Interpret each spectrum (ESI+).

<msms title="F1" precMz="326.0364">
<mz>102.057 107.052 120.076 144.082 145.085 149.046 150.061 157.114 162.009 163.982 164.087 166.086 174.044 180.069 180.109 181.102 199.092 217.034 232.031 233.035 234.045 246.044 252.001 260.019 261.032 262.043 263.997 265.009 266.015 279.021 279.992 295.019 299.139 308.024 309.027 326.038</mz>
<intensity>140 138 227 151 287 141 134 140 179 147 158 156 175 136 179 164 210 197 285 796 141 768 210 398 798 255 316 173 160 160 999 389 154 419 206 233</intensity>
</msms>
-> Best ion formula, uncertain: C11H12N5O3S2+. RT = 1.7 min

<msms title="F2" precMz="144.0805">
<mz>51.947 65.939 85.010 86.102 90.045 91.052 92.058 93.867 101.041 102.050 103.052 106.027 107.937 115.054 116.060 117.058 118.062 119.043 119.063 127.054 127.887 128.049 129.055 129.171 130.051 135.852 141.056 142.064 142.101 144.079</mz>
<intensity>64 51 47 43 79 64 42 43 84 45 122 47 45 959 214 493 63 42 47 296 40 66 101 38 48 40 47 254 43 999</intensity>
<ann>"" "" "" "" "" "" "" "" "" "" "" "" "" "C9H7+" "" "" "" "" "" "C10H7+" "" "C9H6N+" "" "" "" "" "" "" "" "C10H10N+ (precursor)"</ann>
</msms>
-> Composition C10H10N+; not identified further. Likely class: Indoles and derivatives. A better scan would help confirm this. RT = 1.4 min

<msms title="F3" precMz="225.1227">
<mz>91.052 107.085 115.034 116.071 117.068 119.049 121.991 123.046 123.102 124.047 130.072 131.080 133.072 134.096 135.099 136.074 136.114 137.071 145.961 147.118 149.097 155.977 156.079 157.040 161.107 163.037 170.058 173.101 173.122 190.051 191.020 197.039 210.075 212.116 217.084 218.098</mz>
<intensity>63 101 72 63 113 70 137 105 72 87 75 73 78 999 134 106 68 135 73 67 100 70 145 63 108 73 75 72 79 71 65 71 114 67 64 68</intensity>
<ann>"" "C8H11+" "" "C5H10NO2+" "" "C8H7O+" "" "" "" "" "" "C5H11N2O2+" "" "C9H12N+" "" "" "" "C7H9N2O+" "" "" "" "" "" "" "C10H13N2+" "" "" "" "" "" "" "" "" "" "" ""</ann>
</msms>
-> Best ion formula, uncertain: C11H17N2O3+. RT = 1.5 min

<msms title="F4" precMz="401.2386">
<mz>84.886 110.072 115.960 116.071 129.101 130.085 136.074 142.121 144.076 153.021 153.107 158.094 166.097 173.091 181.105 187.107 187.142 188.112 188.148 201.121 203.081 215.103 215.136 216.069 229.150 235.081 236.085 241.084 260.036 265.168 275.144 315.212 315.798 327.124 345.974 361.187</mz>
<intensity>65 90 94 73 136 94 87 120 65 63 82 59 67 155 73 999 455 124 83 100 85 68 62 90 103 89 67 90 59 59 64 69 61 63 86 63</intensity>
<ann>"" "" "" "C5H10NO2+" "C6H13N2O+" "" "" "" "C5H10N3O2+" "" "" "" "C8H12N3O+" "C7H13N2O3+" "" "C8H15N2O3+" "" "" "" "" "C11H11N2O2+" "C9H15N2O4+" "" "" "" "" "" "" "" "" "" "" "" "" "" ""</ann>
</msms>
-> Best ion formula, uncertain: C18H33N4O6+. RT = 1.5 min

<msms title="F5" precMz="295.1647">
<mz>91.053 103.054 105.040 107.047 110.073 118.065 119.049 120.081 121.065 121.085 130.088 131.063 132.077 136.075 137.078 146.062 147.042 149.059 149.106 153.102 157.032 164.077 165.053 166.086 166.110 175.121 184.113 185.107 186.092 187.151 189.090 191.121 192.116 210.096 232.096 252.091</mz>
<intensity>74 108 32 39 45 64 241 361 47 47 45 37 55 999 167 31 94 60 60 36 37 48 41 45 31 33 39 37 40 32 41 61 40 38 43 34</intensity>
<ann>"C7H7+" "C8H7+" "" "" "" "C8H8N+" "C8H7O+" "C8H10N+" "" "" "" "" "" "C8H10NO+" "" "" "" "C9H9O2+" "C9H13N2+" "" "" "" "C9H9O3+" "C9H12NO2+" "" "" "" "" "" "" "C12H13O2+" "" "" "" "C13H14NO3+" ""</ann>
</msms>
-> [M+H]+ of C15H22N2O4; a weak lead is H-Tyr-Leu-OH, CC(C)CC(NC(=O)C(N)Cc1ccc(O)cc1)C(=O)O or something close to it. Likely class: Carboxylic acids and derivatives. RT = 1.7 min.
Chance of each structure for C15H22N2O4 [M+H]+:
- 0.06 2-(6-aminohexanoylamino)-3-(4-hydroxyphenyl)propanoic acid, NCCCCCC(=O)NC(Cc1ccc(O)cc1)C(=O)O
- 0.04 H-Tyr-Leu-OH, CC(C)CC(NC(=O)C(N)Cc1ccc(O)cc1)C(=O)O
- 0.03 H-Tyr-Ile-OH, CCC(C)C(NC(=O)C(N)Cc1ccc(O)cc1)C(=O)O
- 0.03 H-Leu-Tyr-OH, CC(C)CC(N)C(=O)NC(Cc1ccc(O)cc1)C(=O)O
- 0.84 other

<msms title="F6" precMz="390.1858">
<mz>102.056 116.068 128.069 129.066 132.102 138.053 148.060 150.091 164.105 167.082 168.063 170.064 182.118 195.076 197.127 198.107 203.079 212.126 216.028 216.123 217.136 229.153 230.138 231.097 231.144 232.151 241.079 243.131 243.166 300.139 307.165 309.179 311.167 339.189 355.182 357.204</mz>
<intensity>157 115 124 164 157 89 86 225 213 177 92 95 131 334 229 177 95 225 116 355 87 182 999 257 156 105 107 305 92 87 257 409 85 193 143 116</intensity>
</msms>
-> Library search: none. Formula: undetermined. Low-mass fragments fit 150.091 C9H12NO+, 132.102 C6H14NO2+, 129.066 C5H9N2O2+. RT = 1.2 min

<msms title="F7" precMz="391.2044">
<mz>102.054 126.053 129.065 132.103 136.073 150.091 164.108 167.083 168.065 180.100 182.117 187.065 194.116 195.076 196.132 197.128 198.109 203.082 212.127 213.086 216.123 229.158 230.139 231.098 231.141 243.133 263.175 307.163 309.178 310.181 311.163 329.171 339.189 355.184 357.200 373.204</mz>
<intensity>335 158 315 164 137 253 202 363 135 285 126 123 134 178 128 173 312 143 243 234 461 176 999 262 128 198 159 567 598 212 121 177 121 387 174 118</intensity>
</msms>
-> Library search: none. Formula: undetermined. Losses from the precursor: 2 H2O to 355.184. Low-mass fragments fit 129.065 C5H9N2O2+, 102.054 C4H8NO2+. RT = 1.3 min

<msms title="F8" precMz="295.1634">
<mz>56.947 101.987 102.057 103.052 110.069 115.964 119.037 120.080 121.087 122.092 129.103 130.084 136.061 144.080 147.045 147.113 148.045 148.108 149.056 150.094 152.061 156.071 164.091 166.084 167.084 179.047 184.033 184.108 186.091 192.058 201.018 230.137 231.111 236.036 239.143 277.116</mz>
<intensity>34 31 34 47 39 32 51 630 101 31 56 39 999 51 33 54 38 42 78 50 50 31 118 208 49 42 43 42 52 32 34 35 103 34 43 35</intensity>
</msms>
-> Best ion formula, uncertain: C15H23N2O4+. A better scan would help confirm this. RT = 1.2 min

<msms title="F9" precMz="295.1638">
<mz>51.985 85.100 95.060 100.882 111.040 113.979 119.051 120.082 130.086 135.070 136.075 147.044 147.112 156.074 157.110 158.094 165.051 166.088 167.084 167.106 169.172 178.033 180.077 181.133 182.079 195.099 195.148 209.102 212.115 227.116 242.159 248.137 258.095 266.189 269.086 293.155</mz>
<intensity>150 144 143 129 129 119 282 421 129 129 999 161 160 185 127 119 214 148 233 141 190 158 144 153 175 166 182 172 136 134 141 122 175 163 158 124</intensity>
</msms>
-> Composition C15H23N2O4+; not identified further. A better scan would help confirm this. RT = 1.4 min

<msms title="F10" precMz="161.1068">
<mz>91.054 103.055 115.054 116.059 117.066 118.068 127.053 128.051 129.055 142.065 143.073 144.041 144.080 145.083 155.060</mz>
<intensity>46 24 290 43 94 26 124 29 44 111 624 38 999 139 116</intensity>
<ann>"C7H7+" "" "C9H7+" "" "" "" "" "" "" "" "C10H9N+•" "" "C10H10N+" "" ""</ann>
</msms>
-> Likely Tryptamine, NCCc1c[nH]c2ccccc12 (C10H12N2, [M+H]+). Likely class: Indoles and derivatives. RT = 1.4 min.
Chance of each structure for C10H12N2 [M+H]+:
- 0.83 Tryptamine, NCCc1c[nH]c2ccccc12
- 0.17 other

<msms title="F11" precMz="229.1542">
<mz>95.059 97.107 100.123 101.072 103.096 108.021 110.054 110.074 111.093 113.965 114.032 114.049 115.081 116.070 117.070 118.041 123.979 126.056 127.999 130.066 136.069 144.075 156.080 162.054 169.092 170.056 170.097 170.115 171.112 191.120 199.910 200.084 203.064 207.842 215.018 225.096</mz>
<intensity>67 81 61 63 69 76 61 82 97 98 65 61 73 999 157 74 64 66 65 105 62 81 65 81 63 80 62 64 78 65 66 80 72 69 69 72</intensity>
<ann>"C5H7N2+" "" "" "" "" "" "" "" "" "" "" "" "" "C5H10NO2+" "C9H9+" "" "" "" "" "" "" "" "" "" "" "" "" "" "C8H15N2O2+" "" "" "" "" "" "" ""</ann>
</msms>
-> Best ion formula, uncertain: C11H21N2O3+. RT = 1.3 min

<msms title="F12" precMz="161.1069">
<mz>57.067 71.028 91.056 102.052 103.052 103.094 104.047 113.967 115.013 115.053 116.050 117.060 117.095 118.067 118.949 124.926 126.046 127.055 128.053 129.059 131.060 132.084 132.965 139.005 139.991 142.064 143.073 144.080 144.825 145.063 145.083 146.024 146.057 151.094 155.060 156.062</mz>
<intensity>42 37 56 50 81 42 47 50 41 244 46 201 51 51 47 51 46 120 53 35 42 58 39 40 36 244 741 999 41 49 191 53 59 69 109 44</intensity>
<ann>"" "" "" "" "" "" "" "" "" "C9H7+" "C8H6N+" "" "" "" "" "" "" "" "" "" "C8H7N2+" "" "" "" "" "" "C10H9N+•" "C10H10N+" "" "" "" "" "" "" "" ""</ann>
</msms>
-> Likely Tryptamine, NCCc1c[nH]c2ccccc12 (C10H12N2, [M+H]+). Likely class: Indoles and derivatives. RT = 1.3 min.
Chance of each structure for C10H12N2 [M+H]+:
- 0.79 Tryptamine, NCCc1c[nH]c2ccccc12
- 0.21 other

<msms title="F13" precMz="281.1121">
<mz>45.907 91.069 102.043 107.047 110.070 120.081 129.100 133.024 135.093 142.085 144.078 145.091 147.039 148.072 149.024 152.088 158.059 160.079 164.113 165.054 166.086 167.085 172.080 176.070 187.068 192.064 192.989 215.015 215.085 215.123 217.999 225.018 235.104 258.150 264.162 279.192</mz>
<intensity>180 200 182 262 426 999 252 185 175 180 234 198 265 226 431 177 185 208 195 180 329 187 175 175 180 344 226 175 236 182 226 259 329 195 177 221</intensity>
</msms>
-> Best ion formula, uncertain: C13H17N2O5+. A better scan would help confirm this. Much of the strong signal is not assigned to this ion. RT = 1.4 min

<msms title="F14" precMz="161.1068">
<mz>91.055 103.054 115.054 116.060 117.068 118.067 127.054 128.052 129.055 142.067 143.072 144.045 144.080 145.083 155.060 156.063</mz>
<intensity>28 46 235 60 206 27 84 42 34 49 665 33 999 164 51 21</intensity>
<ann>"" "C8H7+" "C9H7+" "" "" "" "" "" "" "" "C10H9N+•" "" "C10H10N+" "" "" ""</ann>
</msms>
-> Likely Tryptamine, NCCc1c[nH]c2ccccc12 (C10H12N2, [M+H]+). Likely class: Indoles and derivatives. RT = 1.4 min.
Chance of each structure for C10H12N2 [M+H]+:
- 0.83 Tryptamine, NCCc1c[nH]c2ccccc12
- 0.17 other

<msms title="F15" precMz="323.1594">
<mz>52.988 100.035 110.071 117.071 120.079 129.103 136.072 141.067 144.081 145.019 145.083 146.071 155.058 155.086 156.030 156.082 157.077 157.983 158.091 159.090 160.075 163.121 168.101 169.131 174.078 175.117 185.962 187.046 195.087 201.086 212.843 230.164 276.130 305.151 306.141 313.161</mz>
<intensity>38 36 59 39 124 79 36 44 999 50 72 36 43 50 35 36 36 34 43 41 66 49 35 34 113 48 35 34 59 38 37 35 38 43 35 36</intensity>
<ann>"" "" "" "" "" "" "" "" "C10H10N+" "" "" "" "" "C12H11+" "" "" "" "" "" "C10H11N2+" "C10H10NO+" "C10H15N2+" "" "" "C10H10N2O+•" "" "" "" "" "" "" "" "" "" "" ""</ann>
</msms>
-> Best ion formula, uncertain: C16H23N2O5+. RT = 1.2 min

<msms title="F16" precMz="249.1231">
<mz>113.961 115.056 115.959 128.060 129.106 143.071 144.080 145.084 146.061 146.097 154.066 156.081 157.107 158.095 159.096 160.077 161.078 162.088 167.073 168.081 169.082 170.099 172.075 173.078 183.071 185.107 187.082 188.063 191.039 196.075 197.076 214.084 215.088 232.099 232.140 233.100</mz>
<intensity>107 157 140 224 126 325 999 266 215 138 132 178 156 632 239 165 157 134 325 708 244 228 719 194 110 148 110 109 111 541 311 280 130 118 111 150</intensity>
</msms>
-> Best ion formula, uncertain: C13H17N2O3+. A better scan would help confirm this. RT = 1.2 min

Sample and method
The study covers: Homo sapiens, Rattus norvegicus
Acquired on: maXis
Preparation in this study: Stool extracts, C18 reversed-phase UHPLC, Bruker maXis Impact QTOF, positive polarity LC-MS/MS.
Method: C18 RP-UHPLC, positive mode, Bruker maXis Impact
Material: stool
Data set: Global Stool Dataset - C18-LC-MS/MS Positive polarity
Keywords: Stool
